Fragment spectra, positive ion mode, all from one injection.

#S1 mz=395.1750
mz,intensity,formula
44.049,11,C2H6N+
106.065,78,C7H8N+
174.059,42,C7H12NO2S+
175.088,7,
177.102,26,C10H13N2O+
189.070,6,
191.085,36,
204.111,8,
205.096,5,
209.115,5,
307.111,10,C15H19N2O3S+
324.138,39,C15H22N3O3S+
377.161,6,
395.175,100,C18H27N4O4S+ (precursor)
Interpretation: Ion C18H27N4O4S+, likely [M+H]+ of C18H26N4O4S; structure open. Class: Carboxylic acids and derivatives. Estimated probability 0.85.
Ranked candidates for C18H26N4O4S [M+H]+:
- CC(N)C(=O)NC(C(=O)NCC1NC(C(=O)O)C(C)(C)S1)c1ccccc1 (in silico): 0.19
- none of these: 0.81

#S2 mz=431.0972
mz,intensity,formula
199.074,5,
255.065,100,C15H11O4+
431.097,18,C21H19O10+ (precursor)
Interpretation: Tentatively daidzein-7-o-glucuronide, O=C(O)C1OC(Oc2ccc3c(=O)c(-c4ccc(O)cc4)coc3c2)C(O)C(O)C1O or a related isomer (C21H18O10, [M+H]+). Class: Isoflavonoids. Estimated probability 0.51.
Ranked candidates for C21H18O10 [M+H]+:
- daidzein-7-o-glucuronide, O=C(O)C1OC(Oc2ccc3c(=O)c(-c4ccc(O)cc4)coc3c2)C(O)C(O)C1O: 0.51
- Daidzein 4'-O-glucuronide, O=C(O)C1OC(Oc2ccc(-c3coc4cc(O)ccc4c3=O)cc2)C(O)C(O)C1O: 0.05
- O=C(Oc1ccc2c(=O)c(-c3ccc(O)cc3)coc2c1)C1OC(O)C(O)C(O)C1O: 0.03
- none of these: 0.41

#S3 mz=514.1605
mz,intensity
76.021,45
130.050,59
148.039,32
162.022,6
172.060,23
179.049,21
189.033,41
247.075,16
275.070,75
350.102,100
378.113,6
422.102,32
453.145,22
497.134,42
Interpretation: Losses from the precursor: NH3 to 497.134. Low-mass fragments fit 172.060 C7H10NO4+, 148.039 C8H6NO2+, 130.050 C5H8NO3+.

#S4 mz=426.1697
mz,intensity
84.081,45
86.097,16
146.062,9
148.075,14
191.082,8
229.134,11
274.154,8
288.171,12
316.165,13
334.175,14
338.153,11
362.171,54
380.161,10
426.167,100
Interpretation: Formula candidates: C19H28N3O6S+ (72% of fragment height). Top candidate: [M+H]+ of C19H27N3O6S. If C19H28N3O6S+: peaks explained: 362.171 C18H24N3O5+, 338.153 C16H24N3O3S+, 316.165 C17H22N3O3+, 288.171 C16H22N3O2+, 229.134 C14H17N2O+, 191.082 C10H11N2O2+, 86.097 C5H12N+, 84.081 C5H10N+.

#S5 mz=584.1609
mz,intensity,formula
145.029,8,C9H5O2+
177.055,100,C10H9O3+
181.050,9,C9H9O4+
373.075,6,
Interpretation: Best ion formula, uncertain: C25H30NO15+. Estimated probability 0.87.
Ranked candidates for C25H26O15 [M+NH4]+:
- COc1cc(C=CC(=O)OC(C(=O)O)C(O)C(O)C(OC(=O)c2cc(OC)c(O)c(OC)c2)C(=O)O)ccc1O (in silico): 0.09
- COc1cc(C=CC(=O)OC(C(O)C(=O)O)C(O)C(OC(=O)c2cc(OC)c(O)c(OC)c2)C(=O)O)ccc1O (in silico): 0.04
- none of these: 0.87

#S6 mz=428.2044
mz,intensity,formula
45.034,2,C2H5O+
60.080,4,C3H10N+
86.097,23,C5H12N+
97.102,4,C7H13+
104.107,49,C5H14NO+
125.000,12,C2H6O4P+
184.073,55,C5H15NO4P+
375.181,3,
410.193,7,
428.205,100,C17H35NO9P+ (precursor)
Interpretation: Probably LPC 9:1;O2, C17H34NO9P, as [M+H]+. Estimated probability 0.77.

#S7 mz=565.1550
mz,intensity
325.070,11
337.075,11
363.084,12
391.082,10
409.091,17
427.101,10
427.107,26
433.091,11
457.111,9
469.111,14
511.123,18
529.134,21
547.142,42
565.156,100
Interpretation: Losses from the precursor: 2 H2O to 529.134, 3 H2O to 511.123.

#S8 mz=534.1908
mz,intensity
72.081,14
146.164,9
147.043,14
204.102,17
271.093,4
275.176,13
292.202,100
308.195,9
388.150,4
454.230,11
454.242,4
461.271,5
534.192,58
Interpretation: Low-mass fragments fit 72.081 C4H10N+. Formula candidates: C25H32N3O8S+ (72% of fragment height).

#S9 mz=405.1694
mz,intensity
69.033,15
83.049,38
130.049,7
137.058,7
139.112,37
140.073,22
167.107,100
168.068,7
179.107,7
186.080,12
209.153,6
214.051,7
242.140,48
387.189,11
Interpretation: Low-mass fragments fit 139.112 C9H15O+, 83.049 C5H7O+.

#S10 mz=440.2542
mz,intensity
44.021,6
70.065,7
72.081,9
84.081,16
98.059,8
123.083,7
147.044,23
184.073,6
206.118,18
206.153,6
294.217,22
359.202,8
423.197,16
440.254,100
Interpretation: Ion C25H34N3O4+, likely [M+H]+ of C25H33N3O4; structure open.

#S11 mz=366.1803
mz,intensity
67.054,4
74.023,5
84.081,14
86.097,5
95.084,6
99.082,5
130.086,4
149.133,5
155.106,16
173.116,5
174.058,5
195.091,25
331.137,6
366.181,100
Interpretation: Low-mass fragments fit 149.133 C11H17+, 130.086 C6H12NO2+, 86.097 C5H12N+, 84.081 C5H10N+, 67.054 C5H7+.

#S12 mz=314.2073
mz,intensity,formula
43.018,3,C2H3O+
71.048,10,
80.049,3,C5H6N+
84.056,17,C3H6N3+
84.081,2,C5H10N+
98.071,3,C4H8N3+
98.095,2,
112.087,4,C5H10N3+
130.084,3,
134.095,2,
172.108,24,C7H14N3O2+
268.193,2,
297.143,3,
314.208,100,C15H28N3O4+ (precursor)
Interpretation: Best ion formula, uncertain: C15H28N3O4+. Estimated probability 0.53.
Ranked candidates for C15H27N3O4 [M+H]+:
- CC(C)=CCCC(C(=O)O)C1CN(CC(O)CCO)C(=N)N1: 0.15
- none of these: 0.85

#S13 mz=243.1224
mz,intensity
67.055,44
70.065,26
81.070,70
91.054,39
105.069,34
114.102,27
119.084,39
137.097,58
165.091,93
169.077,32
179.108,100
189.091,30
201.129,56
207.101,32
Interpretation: Losses from the precursor: 2 H2O to 207.101, 3 H2O to 189.091, C6H10O5 to 81.070. Low-mass fragments fit 165.091 C10H13O2+, 137.097 C9H13O+, 114.102 C5H12N3+, 91.054 C7H7+, 81.070 C6H9+, 70.065 C4H8N+.

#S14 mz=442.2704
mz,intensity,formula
45.034,6,C2H5O+
69.070,5,C5H9+
72.082,13,C4H10N+
84.081,5,C5H10N+
107.050,10,C7H7O+
112.113,5,C7H14N+
137.061,5,
149.096,5,C10H13O+
163.075,4,C10H11O2+
206.119,26,
211.110,6,C13H13N3+•
249.158,5,
425.244,16,C25H33N2O4+
442.270,100,C25H36N3O4+ (precursor)
Interpretation: Best ion formula, uncertain: C25H36N3O4+. Estimated probability 0.55.

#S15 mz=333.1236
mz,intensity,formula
72.081,2,
88.038,2,
101.060,2,C5H9O2+
184.078,2,
196.066,2,
197.070,3,
221.108,2,C15H13N2+
227.032,2,
236.128,2,
273.094,2,
288.089,3,C18H12N2O2+•
289.096,5,
317.093,28,C19H13N2O3+
333.123,100,C20H17N2O3+ (precursor)
Interpretation: Best ion formula, uncertain: C20H17N2O3+. Estimated probability 0.65.

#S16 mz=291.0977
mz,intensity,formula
43.018,36,C2H3O+
115.053,41,C9H7+
118.065,34,C8H8N+
130.065,57,C9H8N+
132.082,33,
142.066,19,
146.064,21,
159.091,37,C10H11N2+
167.062,19,
185.071,64,C11H9N2O+
188.071,100,C11H10NO2+
227.082,23,C13H11N2O2+
245.093,67,C13H13N2O3+
247.111,16,
Interpretation: Tentatively Malonyltryptophan, O=C(O)CC(=O)NC(Cc1c[nH]c2ccccc12)C(=O)O (C14H14N2O5, [M+H]+). Class: Carboxylic acids and derivatives. Estimated probability 0.64.
Ranked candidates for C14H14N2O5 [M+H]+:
- Malonyltryptophan, O=C(O)CC(=O)NC(Cc1c[nH]c2ccccc12)C(=O)O: 0.64
- none of these: 0.36

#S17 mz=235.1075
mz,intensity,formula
43.018,8,C2H3O+
45.033,17,C2H5O+
91.054,18,C7H7+
93.071,14,C7H9+
116.049,7,C8H6N+
118.065,13,C8H8N+
132.069,8,C8H8N2+•
145.075,8,C9H9N2+
147.091,17,C9H11N2+
173.073,8,
189.102,9,C11H13N2O+
191.082,26,C10H11N2O2+
217.097,54,C12H13N2O2+
235.107,100,C12H15N2O3+ (precursor)
Interpretation: Tentatively 4-(2-hydroxyethyl)-6,7-dimethyl-1H-quinoxaline-2,3-dione, Cc1cc2[nH]c(=O)c(=O)n(CCO)c2cc1C (C12H14N2O3, [M+H]+). Estimated probability 0.67.
Ranked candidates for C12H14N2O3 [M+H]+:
- 4-(2-hydroxyethyl)-6,7-dimethyl-1H-quinoxaline-2,3-dione, Cc1cc2[nH]c(=O)c(=O)n(CCO)c2cc1C: 0.67
- none of these: 0.33

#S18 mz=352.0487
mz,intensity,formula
145.027,5,
199.076,4,C13H11O2+
227.071,5,
255.065,100,C15H11O4+
335.021,85,C15H11O7S+
Interpretation: Best ion formula, uncertain: C15H14NO7S+. Estimated probability 0.76.

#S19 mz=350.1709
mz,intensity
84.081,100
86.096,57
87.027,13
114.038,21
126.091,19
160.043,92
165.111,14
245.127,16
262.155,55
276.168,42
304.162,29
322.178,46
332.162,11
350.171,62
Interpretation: Ion C17H24N3O5+, likely [M+H]+ of C17H23N3O5; structure open.

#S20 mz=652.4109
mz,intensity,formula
45.033,69,C2H5O+
72.080,3,
87.044,3,C4H7O2+
87.045,5,C4H7O2+
89.060,59,C4H9O2+
104.107,3,
133.086,32,C6H13O3+
175.097,4,C8H15O4+
177.113,6,C8H17O4+
265.163,7,
591.358,5,C26H55O14+
635.317,3,
635.384,29,C28H59O15+
652.410,100,C28H62NO15+ (precursor)
Interpretation: [M+NH4]+ of C28H58O15, probably HO-PEG14-OH, OCCOCCOCCOCCOCCOCCOCCOCCOCCOCCOCCOCCOCCOCCO. Estimated probability 0.79.
Ranked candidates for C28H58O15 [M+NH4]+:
- HO-PEG14-OH, OCCOCCOCCOCCOCCOCCOCCOCCOCCOCCOCCOCCOCCOCCO: 0.79
- none of these: 0.21

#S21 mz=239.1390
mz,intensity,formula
42.034,10,C2H4N+
56.049,9,C3H6N+
80.049,7,C5H6N+
91.055,4,C7H7+
107.086,8,C8H11+
109.101,8,C8H13+
134.096,100,C9H12N+
197.129,28,C10H17N2O2+
239.138,23,C12H19N2O3+ (precursor)
Interpretation: Ion C12H19N2O3+, likely [M+H]+ of C12H18N2O3; structure open. Estimated probability 0.76.

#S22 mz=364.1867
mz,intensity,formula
45.033,16,C2H5O+
70.064,10,
98.060,100,C5H8NO+
126.055,60,C6H8NO2+
127.042,8,
131.060,8,C8H7N2+
234.093,8,
235.097,29,C13H15O4+
251.141,8,
259.143,26,
276.170,10,C15H22N3O2+
318.182,14,C17H24N3O3+
346.173,14,
364.188,51,C18H26N3O5+ (precursor)
Interpretation: Ion C18H26N3O5+, likely [M+H]+ of C18H25N3O5; structure open. Estimated probability 0.70.

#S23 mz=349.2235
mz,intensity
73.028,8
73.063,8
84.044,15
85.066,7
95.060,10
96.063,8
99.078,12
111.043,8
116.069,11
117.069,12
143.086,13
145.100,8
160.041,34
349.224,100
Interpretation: Low-mass fragments fit 143.086 C11H11+.

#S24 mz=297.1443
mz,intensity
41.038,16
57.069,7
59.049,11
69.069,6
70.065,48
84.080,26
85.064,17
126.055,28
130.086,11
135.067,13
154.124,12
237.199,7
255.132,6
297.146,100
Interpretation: Low-mass fragments fit 135.067 C6H7N4+, 130.086 C6H12NO2+, 126.055 C6H8NO2+, 70.065 C4H8N+, 41.038 C3H5+.

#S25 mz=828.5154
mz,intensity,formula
45.033,43,C2H5O+
87.044,7,C4H7O2+
89.059,63,C4H9O2+
113.059,3,C6H9O2+
131.071,4,C6H11O3+
133.086,17,C6H13O3+
155.070,3,C8H11O3+
161.117,3,C8H17O3+
177.113,7,
309.189,7,
353.218,6,C16H33O8+
767.345,3,
811.487,20,
828.517,100,C36H78NO19+ (precursor)
Interpretation: [M+NH4]+ of C36H74O19, probably OCCOCCOCCOCCOCCOCCOCCOCCOCCOCCOCCOCCOCCOCCOCCOCCOCCOCCO. Estimated probability 0.72.
Ranked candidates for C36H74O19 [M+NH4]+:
- OCCOCCOCCOCCOCCOCCOCCOCCOCCOCCOCCOCCOCCOCCOCCOCCOCCOCCO: 0.72
- none of these: 0.28

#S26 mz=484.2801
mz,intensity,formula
70.065,9,C4H8N+
72.081,8,C4H10N+
100.076,10,C5H10NO+
110.072,7,C5H8N3+
137.062,12,
205.133,12,
206.117,54,C12H16NO2+
263.082,7,C16H11N2O2+
277.191,19,C16H25N2O2+
309.089,16,
318.218,43,C18H28N3O2+
319.201,10,C18H27N2O3+
336.229,16,C18H30N3O3+
484.280,100,C27H38N3O5+ (precursor)
Interpretation: Tentatively CC(=O)NCCCCN(CCCNC(=O)CCc1ccc(O)cc1)C(=O)CCc1ccc(O)cc1 (C27H37N3O5, [M+H]+). Estimated probability 0.59.
Ranked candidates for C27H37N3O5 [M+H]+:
- CC(=O)NCCCCN(CCCNC(=O)CCc1ccc(O)cc1)C(=O)CCc1ccc(O)cc1: 0.59
- none of these: 0.41

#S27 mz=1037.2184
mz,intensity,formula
271.060,33,C15H11O5+
442.741,4,
498.131,6,
519.113,100,C24H23O13+
Interpretation: Best ion formula, uncertain: C48H45O26+. Estimated probability 0.55.

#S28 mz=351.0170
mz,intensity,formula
67.020,9,
107.086,6,
137.046,8,
138.093,18,
171.116,8,
182.085,6,
196.099,19,
197.061,7,
201.057,7,
214.108,18,
215.072,20,
243.065,16,C14H11O4+
271.060,100,C15H11O5+
351.018,62,C15H11O8S+ (precursor)
Interpretation: Ion C15H11O8S+, likely [M+H]+ of C15H10O8S; structure open. Estimated probability 0.78.
Ranked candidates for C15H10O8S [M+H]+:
- O=c1c(-c2ccc(O)cc2)coc2cc(O)cc(OS(=O)(=O)O)c12: 0.07
- Genistein 7-sulfate, O=c1c(-c2ccc(O)cc2)coc2cc(OS(=O)(=O)O)cc(O)c12: 0.04
- none of these: 0.89

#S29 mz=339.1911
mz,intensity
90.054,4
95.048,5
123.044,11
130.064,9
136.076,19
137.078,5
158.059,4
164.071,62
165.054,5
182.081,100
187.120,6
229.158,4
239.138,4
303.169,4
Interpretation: Formula candidates: C17H27N2O5+ (56% of fragment height). Top candidate: [M+H]+ of C17H26N2O5. If C17H27N2O5+: fragments: 229.158 C16H21O+, 182.081 C9H12NO3+, 165.054 C9H9O3+, 164.071 C9H10NO2+, 136.076 C8H10NO+, 130.064 C9H8N+, 123.044 C7H7O2+, 90.054 C3H8NO2+.
